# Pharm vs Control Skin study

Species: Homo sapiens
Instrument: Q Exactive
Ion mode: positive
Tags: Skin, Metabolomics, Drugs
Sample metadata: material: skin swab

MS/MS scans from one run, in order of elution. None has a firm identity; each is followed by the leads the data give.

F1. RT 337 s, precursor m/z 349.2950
339.0335;7.5
301.0515;7.5
195.1232;23.0 (C8H19O5+)
133.0861;30.5
91.8923;14.8
89.0599;100.0
85.1014;23.7 (C6H13+)
72.9975;6.8
71.0859;21.4 (C5H11+)
57.0704;24.1 (C4H9+)
53.0665;5.3
51.0101;5.8
Call: Tentatively 2-[2-[2-(2-undecoxyethoxy)ethoxy]ethoxy]ethanol, CCCCCCCCCCCOCCOCCOCCOCCO or a related isomer (C19H40O5, [M+H]+). Estimated probability 0.60.
Candidates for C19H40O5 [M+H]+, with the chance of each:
60% 2-[2-[2-(2-undecoxyethoxy)ethoxy]ethoxy]ethanol, CCCCCCCCCCCOCCOCCOCCOCCO
40% none of these

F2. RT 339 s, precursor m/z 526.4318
327.2021;3.6
271.2627;3.8
177.1124;11.5
133.0861;46.3
117.0910;4.0
89.0599;100.0
85.1014;18.3 (C6H13+)
83.0859;4.2 (C6H11+)
78.1052;3.2
78.1008;3.3
73.0651;5.3 (C4H9O+)
71.0859;23.8 (C5H11+)
69.0703;4.7 (C5H9+)
57.0704;28.2 (C4H9+)
Call: Tentatively CCCCCCCCCCCCCOCCOCCOCCOCCOCCOCCOCCO or a related isomer (C27H56O8, [M+NH4]+). Estimated probability 0.69.
Candidates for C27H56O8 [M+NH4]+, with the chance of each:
69% CCCCCCCCCCCCCOCCOCCOCCOCCOCCOCCOCCO
4% CC(C)CCCCCCCCCCOCCOCCOCCOCCOCCOCCOCCO
27% none of these

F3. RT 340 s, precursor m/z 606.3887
509.4085;8.0
327.2029;6.9
219.0141;5.9 (C7H7O8+)
193.8952;6.4
177.1128;11.3 (C8H17O4+)
133.0861;54.3 (C6H13O3+)
117.0913;6.7 (C6H13O2+)
91.8921;7.9
89.0598;100.0 (C4H9O2+)
85.1016;16.5 (C6H13+)
79.9811;5.7
73.0653;9.8 (C4H9O+)
71.0858;26.8 (C5H11+)
57.0706;19.7 (C4H9+)
Call: Tentatively CCCCCCCCCCCCCOCCOCCOCCOCCOCCOCCOCCOS(=O)(=O)O or a related isomer (C27H56O11S, [M+NH4]+). Estimated probability 0.62.
Candidates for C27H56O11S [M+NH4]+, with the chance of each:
62% CCCCCCCCCCCCCOCCOCCOCCOCCOCCOCCOCCOS(=O)(=O)O
38% none of these

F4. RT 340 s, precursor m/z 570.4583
315.2897;2.6
271.2628;3.2
177.1123;8.8 (C8H17O4+)
133.0861;45.9 (C6H13O3+)
117.0912;6.4 (C6H13O2+)
97.1013;4.8 (C7H13+)
89.0599;100.0 (C4H9O2+)
87.0443;5.3 (C4H7O2+)
85.1013;17.1 (C6H13+)
83.0857;3.4
73.0651;7.1 (C4H9O+)
71.0859;26.3 (C5H11+)
69.0702;5.6 (C5H9+)
57.0705;26.4 (C4H9+)
Call: Tentatively CCCCCCCCCCCCCOCCOCCOCCOCCOCCOCCOCCOCCO or a related isomer (C29H60O9, [M+NH4]+). Estimated probability 0.52.
Candidates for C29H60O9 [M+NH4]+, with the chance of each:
41% CCCCCCCCCCCCCOCCOCCOCCOCCOCCOCCOCCOCCO
10% CC(C)CCCCCCCCCCOCCOCCOCCOCCOCCOCCOCCOCCO
49% none of these

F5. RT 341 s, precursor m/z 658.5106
300.3008;4.7
193.9124;4.9
177.1122;8.7 (C8H17O4+)
160.8280;4.3
133.0860;40.3 (C6H13O3+)
132.8340;4.4
117.0907;6.1 (C6H13O2+)
89.0598;100.0 (C4H9O2+)
87.0445;7.0 (C4H7O2+)
85.1013;19.0 (C6H13+)
78.1034;10.0
78.0995;5.8
71.0856;26.3 (C5H11+)
57.0704;27.6 (C4H9+)
Call: Tentatively C13-Alcohol-10-ethoxylate, CCCCCCCCCCCCCOCCOCCOCCOCCOCCOCCOCCOCCOCCOCCO or a related isomer (C33H68O11, [M+NH4]+). Class: Organooxygen compounds. Estimated probability 0.52.
Candidates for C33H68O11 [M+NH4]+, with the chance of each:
38% C13-Alcohol-10-ethoxylate, CCCCCCCCCCCCCOCCOCCOCCOCCOCCOCCOCCOCCOCCOCCO
4% CC(C)CCCCCCCCCCOCCOCCOCCOCCOCCOCCOCCOCCOCCOCCO
58% none of these

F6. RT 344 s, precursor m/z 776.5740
553.5858;6.8
384.0801;5.9
348.8041;6.2
309.0094;7.3
133.0860;41.7 (C6H13O3+)
91.8898;10.2
89.0599;100.0 (C4H9O2+)
87.0444;11.2 (C4H7O2+)
85.1018;16.3 (C6H13+)
73.0654;11.0 (C4H9O+)
71.0859;14.4 (C5H11+)
57.0706;22.3 (C4H9+)
Call: Ion C38H82NO14+, likely [M+NH4]+ of C38H78O14; structure open. Estimated probability 0.90.
Candidates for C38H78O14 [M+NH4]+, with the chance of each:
47% CCCCCCCCCCCCOCCOCCOCCOCCOCCOCCOCCOCCOCCOCCOCCOCCOCCO
53% none of these

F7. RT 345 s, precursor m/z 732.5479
592.6370;4.4
258.2185;4.9
221.2774;3.7
177.1130;6.8 (C8H17O4+)
133.0858;41.7 (C6H13O3+)
117.0913;8.2 (C6H13O2+)
89.0598;100.0 (C4H9O2+)
87.0441;10.7 (C4H7O2+)
85.1013;14.1 (C6H13+)
78.1075;4.5
78.1035;9.8
73.0651;11.2 (C4H9O+)
71.0858;23.8 (C5H11+)
57.0704;30.7 (C4H9+)
Call: Tentatively CCCCCCCCCCCCOCCOCCOCCOCCOCCOCCOCCOCCOCCOCCOCCOCCO or a related isomer (C36H74O13, [M+NH4]+). Estimated probability 0.55.
Candidates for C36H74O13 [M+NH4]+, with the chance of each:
55% CCCCCCCCCCCCOCCOCCOCCOCCOCCOCCOCCOCCOCCOCCOCCOCCO
45% none of these

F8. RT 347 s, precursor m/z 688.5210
257.2486;4.4 (C16H33O2+)
206.8790;2.5
177.1120;10.9 (C8H17O4+)
133.0860;41.6 (C6H13O3+)
131.0704;3.1
117.0911;7.8 (C6H13O2+)
97.1015;5.5 (C7H13+)
89.0599;100.0 (C4H9O2+)
87.0442;8.8 (C4H7O2+)
85.1014;16.8 (C6H13+)
73.0653;5.8 (C4H9O+)
71.0859;26.6 (C5H11+)
69.0702;3.9
57.0704;28.8 (C4H9+)
Call: Tentatively CCCCCCCCCCCCOCCOCCOCCOCCOCCOCCOCCOCCOCCOCCOCCO or a related isomer (C34H70O12, [M+NH4]+). Estimated probability 0.57.
Candidates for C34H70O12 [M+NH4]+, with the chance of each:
57% CCCCCCCCCCCCOCCOCCOCCOCCOCCOCCOCCOCCOCCOCCOCCO
43% none of these

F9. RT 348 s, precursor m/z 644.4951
257.2480;2.8
177.1121;12.2 (C8H17O4+)
133.0859;44.3 (C6H13O3+)
117.0911;6.6 (C6H13O2+)
111.1171;2.6
97.1013;2.6
89.0598;100.0 (C4H9O2+)
87.0440;8.4 (C4H7O2+)
85.1013;15.1 (C6H13+)
73.0651;9.1 (C4H9O+)
71.0859;26.9 (C5H11+)
57.0704;30.1 (C4H9+)
Call: Tentatively CCCCCCCCCCCCOCCOCCOCCOCCOCCOCCOCCOCCOCCOCCO or a related isomer (C32H66O11, [M+NH4]+). Estimated probability 0.54.
Candidates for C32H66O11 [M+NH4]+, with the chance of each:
54% CCCCCCCCCCCCOCCOCCOCCOCCOCCOCCOCCOCCOCCOCCO
46% none of these

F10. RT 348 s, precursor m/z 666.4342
539.3221;5.7
519.4246;4.8
492.3079;4.5 (C24H47NO7P+)
218.0906;5.0
184.0735;100.0 (C5H15NO4P+)
152.1261;4.3
86.0966;11.2 (C5H12N+)
78.1078;7.1
78.1039;7.3
51.9479;3.2
Call: Best ion formula, uncertain: C33H65NO10P+. Class: Glycerophospholipids. Estimated probability 0.74.

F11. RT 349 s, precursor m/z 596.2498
193.0862;17.5 (C11H13O3+)
163.0756;88.8 (C10H11O2+)
149.0600;100.0 (C9H9O2+)
105.0337;43.1 (C7H5O+)
Call: Ion C32H38NO10+, likely [M+NH4]+ of C32H34O10; structure open. Estimated probability 0.89.

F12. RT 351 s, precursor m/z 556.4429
257.2482;3.8
177.1124;12.4 (C8H17O4+)
133.0860;43.8 (C6H13O3+)
117.0910;5.6 (C6H13O2+)
111.1169;2.5
99.1169;2.5
97.1013;3.3
89.0598;100.0 (C4H9O2+)
87.0443;4.7 (C4H7O2+)
85.1013;17.6 (C6H13+)
73.0652;6.3 (C4H9O+)
71.0859;24.6 (C5H11+)
69.0703;2.4
57.0704;27.4 (C4H9+)
Call: Likely Octaethylene glycol monododecyl ether, CCCCCCCCCCCCOCCOCCOCCOCCOCCOCCOCCOCCO or a close isomer (C28H58O9, [M+NH4]+). Estimated probability 0.74.
Candidates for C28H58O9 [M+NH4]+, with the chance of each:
74% Octaethylene glycol monododecyl ether, CCCCCCCCCCCCOCCOCCOCCOCCOCCOCCOCCOCCO
26% none of these

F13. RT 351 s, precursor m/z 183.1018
183.1020;14.1 (C10H15O3+ precursor)
165.0913;19.7 (C10H13O2+ (H2O lost))
159.9691;18.5
141.9589;20.9
137.0963;23.7 (C9H13O+ (CH2O2 lost))
131.9746;24.9
125.0598;21.4 (C7H9O2+ (C3H6O lost))
123.0806;57.2 (C8H11O+ (C2H4O2 lost))
123.0441;37.4 (C7H7O2+ (C3H8O lost))
119.0856;14.0 (C9H11+ (CH2O2 + H2O lost))
113.9639;100.0
97.0652;13.8 (C6H9O+ (C4H6O2 lost))
95.0856;22.2 (C7H11+ (C3H4O3 lost))
95.0493;40.8 (C6H7O+ (C4H8O2 lost))
Call: Ion C10H15O3+, likely [M+H]+ of C10H14O3; structure open. Estimated probability 0.81.

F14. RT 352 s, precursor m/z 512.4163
495.3879;3.4
327.2027;4.0
257.2487;4.9 (C16H33O2+)
177.1124;11.7 (C8H17O4+)
133.0861;42.8 (C6H13O3+)
117.0913;4.7 (C6H13O2+)
111.1170;2.6
97.1014;4.5 (C7H13+)
89.0599;100.0 (C4H9O2+)
87.0445;3.3
85.1014;17.3 (C6H13+)
73.0652;6.4 (C4H9O+)
71.0859;25.2 (C5H11+)
57.0705;29.7 (C4H9+)
Call: Tentatively Dodecylheptaglycol, CCCCCCCCCCCCOCCOCCOCCOCCOCCOCCOCCO or a related isomer (C26H54O8, [M+NH4]+). Class: Organooxygen compounds. Estimated probability 0.54.
Candidates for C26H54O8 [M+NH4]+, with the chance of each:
54% Dodecylheptaglycol, CCCCCCCCCCCCOCCOCCOCCOCCOCCOCCOCCO
46% none of these

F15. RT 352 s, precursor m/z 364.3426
347.3163;12.9 (C20H43O4+ (NH3 lost))
167.0432;2.3
154.9245;2.1
151.0967;56.0 (C6H15O4+)
133.0860;25.1
113.0602;2.5
107.0704;4.2 (C4H11O3+)
99.0449;3.0
91.8925;4.0
89.0599;100.0
85.1014;18.3 (C6H13+)
71.0859;26.3 (C5H11+)
57.0705;21.9 (C4H9+)
Call: Tentatively 2-[2-(2-tetradecoxyethoxy)ethoxy]ethanol, CCCCCCCCCCCCCCOCCOCCOCCO or a related isomer (C20H42O4, [M+NH4]+). Estimated probability 0.53.
Candidates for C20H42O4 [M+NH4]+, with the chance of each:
40% 2-[2-(2-tetradecoxyethoxy)ethoxy]ethanol, CCCCCCCCCCCCCCOCCOCCOCCO
60% none of these

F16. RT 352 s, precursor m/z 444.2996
349.0988;2.8
347.3161;62.0 (C20H43O4+ (H3NO3S lost))
285.2775;3.5
284.2089;3.2
267.7818;2.8
255.3023;3.0
151.0968;69.5 (C6H15O4+)
133.0860;28.1 (C6H13O3+)
107.0705;5.9 (C4H11O3+)
89.0599;100.0 (C4H9O2+)
85.1014;11.3 (C6H13+)
71.0859;21.2 (C5H11+)
69.0700;2.5
57.0704;17.5 (C4H9+)
Call: Likely 2-[2-(2-tetradecoxyethoxy)ethoxy]ethyl hydrogen sulfate, CCCCCCCCCCCCCCOCCOCCOCCOS(=O)(=O)O or a close isomer (C20H42O7S, [M+NH4]+). Estimated probability 0.70.
Candidates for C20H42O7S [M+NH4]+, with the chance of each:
70% 2-[2-(2-tetradecoxyethoxy)ethoxy]ethyl hydrogen sulfate, CCCCCCCCCCCCCCOCCOCCOCCOS(=O)(=O)O
30% none of these

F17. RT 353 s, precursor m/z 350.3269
333.2995;17.0 (C19H41O4+ (NH3 lost))
302.9679;6.1
151.0968;100.0 (C6H15O4+)
133.0859;20.2
113.1323;7.7 (C8H17+)
91.8925;7.4
89.0599;82.8
85.1013;64.7 (C6H13+)
71.0859;95.3 (C5H11+)
57.0704;94.1 (C4H9+)
Call: Tentatively 2-[2-(2-tridecoxyethoxy)ethoxy]ethanol, CCCCCCCCCCCCCOCCOCCOCCO or a related isomer (C19H40O4, [M+NH4]+). Estimated probability 0.58.
Candidates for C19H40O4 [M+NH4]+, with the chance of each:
58% 2-[2-(2-tridecoxyethoxy)ethoxy]ethanol, CCCCCCCCCCCCCOCCOCCOCCO
7% 2-[2-[2-(11-methyldodecoxy)ethoxy]ethoxy]ethanol, CC(C)CCCCCCCCCCOCCOCCOCCO
35% none of these

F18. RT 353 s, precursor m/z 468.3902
451.3628;6.3 (C24H51O7+ (NH3 lost))
283.1756;7.4 (C12H27O7+)
257.2480;4.3 (C16H33O2+)
177.1124;9.1
133.0861;43.7
117.0912;2.9
111.1169;2.5
97.1016;3.9
89.0599;100.0
87.0442;2.7
85.1014;18.1 (C6H13+)
73.0652;6.2 (C4H9O+)
71.0859;24.2 (C5H11+)
57.0704;28.2 (C4H9+)
Call: Tentatively Hexaethylene glycol monododecyl ether, CCCCCCCCCCCCOCCOCCOCCOCCOCCOCCO or a related isomer (C24H50O7, [M+NH4]+). Class: Organooxygen compounds. Estimated probability 0.57.
Candidates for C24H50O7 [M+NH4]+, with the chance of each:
57% Hexaethylene glycol monododecyl ether, CCCCCCCCCCCCOCCOCCOCCOCCOCCOCCO
43% none of these

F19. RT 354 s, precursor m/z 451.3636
449.1700;3.0
264.3059;3.3
177.1122;6.4
133.0862;35.2
111.1174;3.7
97.1016;5.9 (C7H13+)
89.0599;100.0
85.1014;23.5 (C6H13+)
73.0652;5.4 (C4H9O+)
71.0860;25.8 (C5H11+)
64.0046;2.2
57.0704;29.2 (C4H9+)
Call: Tentatively Hexaethylene glycol monododecyl ether, CCCCCCCCCCCCOCCOCCOCCOCCOCCOCCO or a related isomer (C24H50O7, [M+H]+). Estimated probability 0.56.
Candidates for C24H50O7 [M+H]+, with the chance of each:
56% Hexaethylene glycol monododecyl ether, CCCCCCCCCCCCOCCOCCOCCOCCOCCOCCO
44% none of these

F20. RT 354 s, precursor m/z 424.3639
407.3365;11.6 (C22H47O6+ (NH3 lost))
257.2490;2.4
239.1492;12.3 (C10H23O6+)
177.1123;7.7
151.0964;3.0
133.0860;39.7
99.1171;2.4
97.1013;3.0
89.0599;100.0
85.1014;16.1 (C6H13+)
73.0652;4.5 (C4H9O+)
71.0859;25.8 (C5H11+)
69.0702;3.6
57.0704;27.4 (C4H9+)
Call: Tentatively Laureth-5, CCCCCCCCCCCCOCCOCCOCCOCCOCCO or a related isomer (C22H46O6, [M+NH4]+). Estimated probability 0.69.
Candidates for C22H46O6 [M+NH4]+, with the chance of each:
69% Laureth-5, CCCCCCCCCCCCOCCOCCOCCOCCOCCO
7% CCCCCC(C)CCCCCOCCOCCOCCOCCOCCO
6% CCCCCCCCC(C)CCOCCOCCOCCOCCOCCO
3% CCCCCCC(C)CCCCOCCOCCOCCOCCOCCO
15% none of these

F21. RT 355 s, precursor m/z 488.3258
391.3424;59.2 (C22H47O5+ (H3NO3S lost))
285.2788;4.1 (C18H37O2+)
195.1227;38.5 (C8H19O5+)
177.1136;7.2
151.0970;7.0 (C6H15O4+)
133.0860;38.4 (C6H13O3+)
107.0706;6.0 (C4H11O3+)
97.1017;4.4 (C7H13+)
89.0598;100.0 (C4H9O2+)
85.1012;16.2 (C6H13+)
78.1086;4.0
78.1046;4.5
71.0860;24.4 (C5H11+)
57.0705;22.7 (C4H9+)
Call: Likely CCCCCCCCCCCCCCOCCOCCOCCOCCOS(=O)(=O)O or a close isomer (C22H46O8S, [M+NH4]+). Estimated probability 0.73.
Candidates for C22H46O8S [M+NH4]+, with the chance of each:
73% CCCCCCCCCCCCCCOCCOCCOCCOCCOS(=O)(=O)O
27% none of these

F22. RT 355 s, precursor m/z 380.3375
363.3110;20.4 (C20H43O5+ (NH3 lost))
195.1229;21.9 (C8H19O5+)
177.1123;6.2
151.0970;3.8
133.0861;34.5
107.0705;5.7 (C4H11O3+)
97.1012;2.4
89.0599;100.0
85.1014;15.7 (C6H13+)
73.0652;3.3
71.0859;25.1 (C5H11+)
57.0704;26.0 (C4H9+)
Call: Likely 3,6,9,12-Tetraoxatetracosan-1-ol, CCCCCCCCCCCCOCCOCCOCCOCCO or a close isomer (C20H42O5, [M+NH4]+). Class: Organooxygen compounds. Estimated probability 0.81.
Candidates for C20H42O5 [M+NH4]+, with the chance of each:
81% 3,6,9,12-Tetraoxatetracosan-1-ol, CCCCCCCCCCCCOCCOCCOCCOCCO
5% 2-[2-[2-[2-(5-methylundecoxy)ethoxy]ethoxy]ethoxy]ethanol, CCCCCCC(C)CCCCOCCOCCOCCOCCO
14% none of these

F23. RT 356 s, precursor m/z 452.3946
435.3686;15.3 (C24H51O6+ (NH3 lost))
321.8000;6.0
280.8907;5.5
239.1497;18.6 (C10H23O6+)
177.1121;11.2
151.0967;7.6 (C6H15O4+)
133.0860;41.7
99.0441;6.6 (C5H7O2+)
91.8938;8.4
91.8891;7.2
89.0599;100.0
85.1015;15.0 (C6H13+)
71.0859;38.2 (C5H11+)
57.0705;37.1 (C4H9+)
Call: Tentatively CCCCCCCCCCCCCCOCCOCCOCCOCCOCCO or a related isomer (C24H50O6, [M+NH4]+). Class: Organooxygen compounds. Estimated probability 0.53.
Candidates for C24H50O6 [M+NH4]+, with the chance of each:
53% CCCCCCCCCCCCCCOCCOCCOCCOCCOCCO
47% none of these

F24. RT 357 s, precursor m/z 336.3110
319.2846;14.5 (C18H39O4+ (NH3 lost))
151.0967;53.5 (C6H15O4+)
133.0861;23.5
107.0703;4.3 (C4H11O3+)
89.0599;100.0
85.1014;16.1 (C6H13+)
71.0859;23.9 (C5H11+)
57.0704;28.6 (C4H9+)
Call: Likely Triethylene Glycol Monododecyl Ether, CCCCCCCCCCCCOCCOCCOCCO or a close isomer (C18H38O4, [M+NH4]+). Estimated probability 0.79.
Candidates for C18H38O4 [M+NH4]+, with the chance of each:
79% Triethylene Glycol Monododecyl Ether, CCCCCCCCCCCCOCCOCCOCCO
3% 2-[2-[2-(10-methylundecoxy)ethoxy]ethoxy]ethanol, CC(C)CCCCCCCCCOCCOCCOCCO
18% none of these

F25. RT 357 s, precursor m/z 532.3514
435.3696;29.3 (C24H51O6+ (H3NO3S lost))
430.9968;4.7
317.7957;4.3
239.1490;15.1 (C10H23O6+)
216.8047;5.5
181.0619;4.5
177.1123;6.2 (C8H17O4+)
133.0861;50.8 (C6H13O3+)
91.8919;7.1
89.0598;100.0 (C4H9O2+)
85.1014;19.2 (C6H13+)
83.0857;6.0 (C6H11+)
71.0858;22.7 (C5H11+)
57.0705;26.2 (C4H9+)
Call: Tentatively CCCCCCCCCCCCCCOCCOCCOCCOCCOCCOS(=O)(=O)O or a related isomer (C24H50O9S, [M+NH4]+). Estimated probability 0.68.
Candidates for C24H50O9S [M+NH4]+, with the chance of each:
68% CCCCCCCCCCCCCCOCCOCCOCCOCCOCCOS(=O)(=O)O
32% none of these

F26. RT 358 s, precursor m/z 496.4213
283.1754;6.8 (C12H27O7+)
177.1124;7.7
133.0862;48.9
117.0915;5.3 (C6H13O2+)
98.0290;4.3
95.0849;4.5 (C7H11+)
91.8911;10.8
89.0599;100.0
85.1013;18.9 (C6H13+)
83.0854;5.3 (C6H11+)
73.0651;7.1 (C4H9O+)
71.0859;31.2 (C5H11+)
70.9468;5.1
57.0705;26.2 (C4H9+)
Call: Tentatively 3,6,9,12,15,18-Hexaoxadotriacontan-1-ol, CCCCCCCCCCCCCCOCCOCCOCCOCCOCCOCCO or a related isomer (C26H54O7, [M+NH4]+). Estimated probability 0.58.
Candidates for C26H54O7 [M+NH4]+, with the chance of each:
58% 3,6,9,12,15,18-Hexaoxadotriacontan-1-ol, CCCCCCCCCCCCCCOCCOCCOCCOCCOCCOCCO
42% none of these

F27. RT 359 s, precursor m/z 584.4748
428.9816;3.0
314.0844;3.5
227.2008;100.0 (C14H27O2+)
177.1126;3.4
147.1012;3.0
133.0861;18.0 (C6H13O3+)
103.0755;12.0 (C5H11O2+)
89.0598;41.9 (C4H9O2+)
85.1015;8.2 (C6H13+)
83.0858;2.6
73.0650;3.7
71.0858;12.1 (C5H11+)
59.0497;10.8 (C3H7O+)
57.0704;12.1 (C4H9+)
Call: Tentatively CCCCCCCCCCCCCCOCCOCCOCCOCCOCCOCCOCCOCCO or a related isomer (C30H62O9, [M+NH4]+). Estimated probability 0.51.
Candidates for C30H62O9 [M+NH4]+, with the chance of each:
10% CCCCCCCCCCCCCCOCCOCCOCCOCCOCCOCCOCCOCCO
90% none of these

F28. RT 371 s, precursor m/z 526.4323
413.7939;5.1
327.2046;6.2
275.7113;4.5
226.2267;4.4
177.1129;12.5
133.0860;46.2
97.1017;6.3 (C7H13+)
89.0598;100.0
87.0442;7.2 (C4H7O2+)
85.1016;15.4 (C6H13+)
73.0650;5.0 (C4H9O+)
71.0861;19.4 (C5H11+)
57.0704;34.5 (C4H9+)
Call: Tentatively CCCCCCCCCCCCCOCCOCCOCCOCCOCCOCCOCCO or a related isomer (C27H56O8, [M+NH4]+). Class: Organooxygen compounds. Estimated probability 0.69.
Candidates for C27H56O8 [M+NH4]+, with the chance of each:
69% CCCCCCCCCCCCCOCCOCCOCCOCCOCCOCCOCCO
4% CC(C)CCCCCCCCCCOCCOCCOCCOCCOCCOCCOCCO
27% none of these

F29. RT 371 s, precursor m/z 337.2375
295.2076;12.3
294.2036;2.3
291.1953;7.0 (C18H27O3+ (C2H6O lost))
193.1225;100.0 (C12H17O2+)
179.1078;2.3
165.0919;3.0
107.0856;2.3
99.0804;4.2 (C6H11O+)
91.8943;3.0
81.0700;3.0
71.0860;8.4 (C5H11+)
Call: Ion C20H33O4+, likely [M+H]+ of C20H32O4; structure open. Estimated probability 0.72.
